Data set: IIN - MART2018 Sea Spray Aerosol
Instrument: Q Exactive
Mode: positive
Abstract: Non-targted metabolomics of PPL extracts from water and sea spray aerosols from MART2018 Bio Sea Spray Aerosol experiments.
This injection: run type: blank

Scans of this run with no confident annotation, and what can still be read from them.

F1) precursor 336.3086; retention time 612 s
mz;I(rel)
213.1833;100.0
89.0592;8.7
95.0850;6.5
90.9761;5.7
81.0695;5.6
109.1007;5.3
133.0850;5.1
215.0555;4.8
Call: Ion formula probably C18H42NO4+. The call may need more than this one scan. Some main peaks are unassigned, so the spectrum may be mixed.

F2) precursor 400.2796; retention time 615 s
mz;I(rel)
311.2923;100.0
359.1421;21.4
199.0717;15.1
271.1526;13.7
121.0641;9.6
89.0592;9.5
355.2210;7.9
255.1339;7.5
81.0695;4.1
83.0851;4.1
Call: No confident formula. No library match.

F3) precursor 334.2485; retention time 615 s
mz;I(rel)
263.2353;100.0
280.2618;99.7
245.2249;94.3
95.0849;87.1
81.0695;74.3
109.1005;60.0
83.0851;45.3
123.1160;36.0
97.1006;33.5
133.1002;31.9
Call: No confident formula. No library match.

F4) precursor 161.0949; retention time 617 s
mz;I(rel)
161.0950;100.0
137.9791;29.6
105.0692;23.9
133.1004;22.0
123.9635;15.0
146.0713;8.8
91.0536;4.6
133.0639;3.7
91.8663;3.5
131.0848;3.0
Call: Mass differences fit CO to 133.1004, C2H4 to 133.0639, CH2O to 131.0848. The ion is C11H13O+. Possibly formed in the source.

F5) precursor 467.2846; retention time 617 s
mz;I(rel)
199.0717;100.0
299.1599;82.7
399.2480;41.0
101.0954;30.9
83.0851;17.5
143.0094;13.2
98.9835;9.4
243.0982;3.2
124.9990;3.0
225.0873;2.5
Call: Candidate ion formulas, none certain: C26H40N2NaO4+ 0.15. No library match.

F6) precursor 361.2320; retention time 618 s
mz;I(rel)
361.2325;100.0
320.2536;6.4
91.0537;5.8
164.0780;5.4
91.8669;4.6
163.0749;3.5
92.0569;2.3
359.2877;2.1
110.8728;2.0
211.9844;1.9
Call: Ion formula probably C20H34NaO4+. This ion alone may not settle the call.

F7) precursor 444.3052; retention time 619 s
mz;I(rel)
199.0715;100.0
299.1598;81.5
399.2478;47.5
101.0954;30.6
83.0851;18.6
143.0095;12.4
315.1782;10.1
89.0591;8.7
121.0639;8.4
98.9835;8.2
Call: Mass differences fit C2H7N to 399.2478. Assigned ions: 399.2478 C18H40O7P+, 299.1598 C12H28O6P+, 199.0715 C6H16O5P+, 143.0095 C2H8O5P+, 101.0954 C6H13O+, 83.0851 C6H11+. Likely formula C20H43O7P ([M+NH4]+, ion C20H47NO7P+).
Possible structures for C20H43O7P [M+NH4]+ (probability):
  CCCCCCOCCOP(=O)(OCCOCCCC)OCCOCCCC (in silico), p=0.10
  something else, p=0.90

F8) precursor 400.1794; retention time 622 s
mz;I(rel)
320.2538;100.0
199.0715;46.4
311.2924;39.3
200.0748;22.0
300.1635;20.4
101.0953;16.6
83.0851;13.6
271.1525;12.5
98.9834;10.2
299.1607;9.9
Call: No confident formula. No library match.

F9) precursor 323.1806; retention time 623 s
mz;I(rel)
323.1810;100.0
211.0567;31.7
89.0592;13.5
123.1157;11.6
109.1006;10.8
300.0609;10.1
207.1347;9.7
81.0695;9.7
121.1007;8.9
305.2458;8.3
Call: Candidate ion formulas, none certain: C16H28NaO5+ 0.09. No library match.

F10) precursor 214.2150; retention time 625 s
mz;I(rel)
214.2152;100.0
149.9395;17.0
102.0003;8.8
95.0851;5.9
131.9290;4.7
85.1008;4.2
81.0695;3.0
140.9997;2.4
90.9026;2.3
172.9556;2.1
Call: Peaks explained: 95.0851 C7H11+, 85.1008 C6H13+, 81.0695 C6H9+. Ion formula probably C13H28NO+.

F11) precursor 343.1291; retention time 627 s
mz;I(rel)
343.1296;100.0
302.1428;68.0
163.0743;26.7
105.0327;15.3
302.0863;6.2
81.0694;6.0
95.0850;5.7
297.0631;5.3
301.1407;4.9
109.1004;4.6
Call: No confident formula. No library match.

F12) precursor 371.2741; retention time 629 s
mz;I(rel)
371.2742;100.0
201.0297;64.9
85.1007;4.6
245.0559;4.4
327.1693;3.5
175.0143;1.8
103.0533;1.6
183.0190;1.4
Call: Candidate ion formulas, none certain: C19H40NaO5+ 0.21. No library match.

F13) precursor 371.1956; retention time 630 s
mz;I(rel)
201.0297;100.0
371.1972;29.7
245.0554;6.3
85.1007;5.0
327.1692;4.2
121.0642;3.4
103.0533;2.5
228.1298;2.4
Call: Candidate ion formulas, none certain: C19H32O5P+ 0.41; C24H28NaO2+ 0.10. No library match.

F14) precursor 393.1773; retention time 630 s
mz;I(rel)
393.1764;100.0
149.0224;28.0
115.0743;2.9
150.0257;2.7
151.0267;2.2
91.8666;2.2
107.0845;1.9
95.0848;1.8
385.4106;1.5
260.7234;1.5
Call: No confident formula. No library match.

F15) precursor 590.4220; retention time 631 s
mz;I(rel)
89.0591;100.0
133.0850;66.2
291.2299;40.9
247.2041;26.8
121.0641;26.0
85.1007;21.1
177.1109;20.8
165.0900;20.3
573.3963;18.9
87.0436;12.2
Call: Mass differences fit NH3 to 573.3963. Main product ions: 291.2299 C19H31O2+, 247.2041 C17H27O+, 121.0641 C8H9O+. [M+NH4]+ of C31H56O9; a weak lead is CCCCCCCCCc1ccc(OCCOCCOCCOCCOCCOCCOCCOCCO)cc1 or something close to it. Likely class: Phenol ethers.
Possible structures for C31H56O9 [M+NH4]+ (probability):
  CCCCCCCCCc1ccc(OCCOCCOCCOCCOCCOCCOCCOCCO)cc1, p=0.30
  CCCCCCC(C)(C)c1ccc(OCCOCCOCCOCCOCCOCCOCCOCCO)cc1, p=0.20
  something else, p=0.50

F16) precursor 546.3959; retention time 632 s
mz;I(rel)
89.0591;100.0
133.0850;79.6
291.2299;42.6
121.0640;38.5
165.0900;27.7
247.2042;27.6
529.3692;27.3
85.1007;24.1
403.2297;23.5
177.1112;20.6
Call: Mass differences fit NH3 to 529.3692. Fragment formulas: 291.2299 C19H31O2+, 165.0900 C10H13O2+, 121.0640 C8H9O+. [M+NH4]+ of C29H52O8; a weak lead is CCCCCCCCCc1ccc(OCCOCCOCCOCCOCCOCCOCCO)cc1 or something close to it. Likely class: Benzene and substituted derivatives.
Possible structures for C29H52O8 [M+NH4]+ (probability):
  CCCCCCCCCc1ccc(OCCOCCOCCOCCOCCOCCOCCO)cc1, p=0.22
  CCCCCCC(C)(C)c1ccc(OCCOCCOCCOCCOCCOCCOCCO)cc1, p=0.18
  something else, p=0.60

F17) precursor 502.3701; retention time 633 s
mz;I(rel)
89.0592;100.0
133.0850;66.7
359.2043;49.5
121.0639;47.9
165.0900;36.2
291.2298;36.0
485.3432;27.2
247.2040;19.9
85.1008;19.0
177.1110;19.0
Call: Mass differences fit NH3 to 485.3432. Assigned ions: 485.3432 C27H49O7+, 359.2043 C18H31O7+, 247.2040 C17H27O+, 165.0900 C10H13O2+, 121.0639 C8H9O+, 85.1008 C6H13+. [M+NH4]+ of C27H48O7; a weak lead is CCCCCCCCCc1ccc(OCCOCCOCCOCCOCCOCCO)cc1 or something close to it.
Possible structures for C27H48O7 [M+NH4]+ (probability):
  CCCCCCC(C)(C)c1ccc(OCCOCCOCCOCCOCCOCCO)cc1, p=0.21
  CCCCCCCCCc1ccc(OCCOCCOCCOCCOCCOCCO)cc1, p=0.14
  something else, p=0.65

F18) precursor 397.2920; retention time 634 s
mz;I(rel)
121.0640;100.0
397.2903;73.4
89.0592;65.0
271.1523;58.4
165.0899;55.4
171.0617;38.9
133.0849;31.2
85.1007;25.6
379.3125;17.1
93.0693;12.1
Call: Fragments: 271.1523 C14H23O5+, 165.0899 C10H13O2+, 121.0640 C8H9O+, 85.1007 C6H13+. [M+H]+ of C23H40O5; a weak lead is nonoxynol 4, CCCCCCCCCc1ccc(OCCOCCOCCOCCO)cc1 or something close to it.
Possible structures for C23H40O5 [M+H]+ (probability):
  CCCCCCC(C)(C)c1ccc(OCCOCCOCCOCCO)cc1, p=0.25
  nonoxynol 4, CCCCCCCCCc1ccc(OCCOCCOCCOCCO)cc1, p=0.19
  something else, p=0.56

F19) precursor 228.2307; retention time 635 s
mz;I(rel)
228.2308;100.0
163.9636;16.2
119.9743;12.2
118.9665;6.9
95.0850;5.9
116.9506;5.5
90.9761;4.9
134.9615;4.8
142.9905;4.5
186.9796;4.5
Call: Ion formula probably C14H30NO+.

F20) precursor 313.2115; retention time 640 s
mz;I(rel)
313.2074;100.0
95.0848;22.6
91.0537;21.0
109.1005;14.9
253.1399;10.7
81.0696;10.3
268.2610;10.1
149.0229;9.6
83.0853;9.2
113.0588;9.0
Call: No confident formula. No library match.

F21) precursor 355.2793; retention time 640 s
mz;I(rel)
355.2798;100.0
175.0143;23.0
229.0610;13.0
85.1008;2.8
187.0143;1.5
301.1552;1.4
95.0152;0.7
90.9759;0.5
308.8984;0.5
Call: The ion is C19H40NaO4+. This ion alone may not settle the call.

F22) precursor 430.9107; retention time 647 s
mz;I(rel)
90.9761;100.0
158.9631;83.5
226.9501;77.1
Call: Likely salt cluster ion: C6H6O12Na7+.

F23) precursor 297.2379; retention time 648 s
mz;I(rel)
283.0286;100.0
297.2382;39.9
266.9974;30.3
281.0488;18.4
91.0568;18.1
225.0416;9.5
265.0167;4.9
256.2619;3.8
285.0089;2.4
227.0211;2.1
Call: The ion is C16H34NaO3+. This ion alone may not settle the call. Some main peaks are unassigned, so the spectrum may be mixed.

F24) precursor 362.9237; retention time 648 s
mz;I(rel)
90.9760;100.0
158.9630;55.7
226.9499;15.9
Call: Likely salt cluster ion: C5H5O10Na6+.

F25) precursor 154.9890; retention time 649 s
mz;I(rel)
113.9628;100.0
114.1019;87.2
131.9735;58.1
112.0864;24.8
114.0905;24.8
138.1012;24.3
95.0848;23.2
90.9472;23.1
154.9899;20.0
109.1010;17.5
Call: Likely iron adduct ion: FeC4H7N2O+. A better scan would help confirm this.

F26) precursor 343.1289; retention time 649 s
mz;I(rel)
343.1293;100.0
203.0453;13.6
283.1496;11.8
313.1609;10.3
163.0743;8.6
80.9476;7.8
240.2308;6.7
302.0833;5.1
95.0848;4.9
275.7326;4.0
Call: No confident formula. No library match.

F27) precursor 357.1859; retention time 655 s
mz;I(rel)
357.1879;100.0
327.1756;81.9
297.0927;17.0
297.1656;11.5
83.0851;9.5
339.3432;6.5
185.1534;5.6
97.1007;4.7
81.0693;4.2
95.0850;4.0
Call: Mass differences fit CH2O to 327.1756, C2H4O2 to 297.1656. Ion formula probably C16H30NaO7+.

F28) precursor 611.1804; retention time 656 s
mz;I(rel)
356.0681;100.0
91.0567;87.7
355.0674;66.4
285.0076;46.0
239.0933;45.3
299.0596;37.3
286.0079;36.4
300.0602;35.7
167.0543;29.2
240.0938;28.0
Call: No confident formula. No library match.

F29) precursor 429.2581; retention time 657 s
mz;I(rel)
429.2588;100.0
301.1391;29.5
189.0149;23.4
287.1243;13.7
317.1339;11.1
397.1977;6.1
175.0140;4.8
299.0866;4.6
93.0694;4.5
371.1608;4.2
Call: Main product ions: 301.1391 C16H22NaO4+, 287.1243 C15H20NaO4+, 189.0149 C8H6NaO4+. Likely formula C24H38O5 ([M+Na]+, ion C24H38NaO5+).

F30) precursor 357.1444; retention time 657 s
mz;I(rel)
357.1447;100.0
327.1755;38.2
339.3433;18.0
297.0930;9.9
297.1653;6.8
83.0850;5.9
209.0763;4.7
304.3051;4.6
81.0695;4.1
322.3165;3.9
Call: No confident formula. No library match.
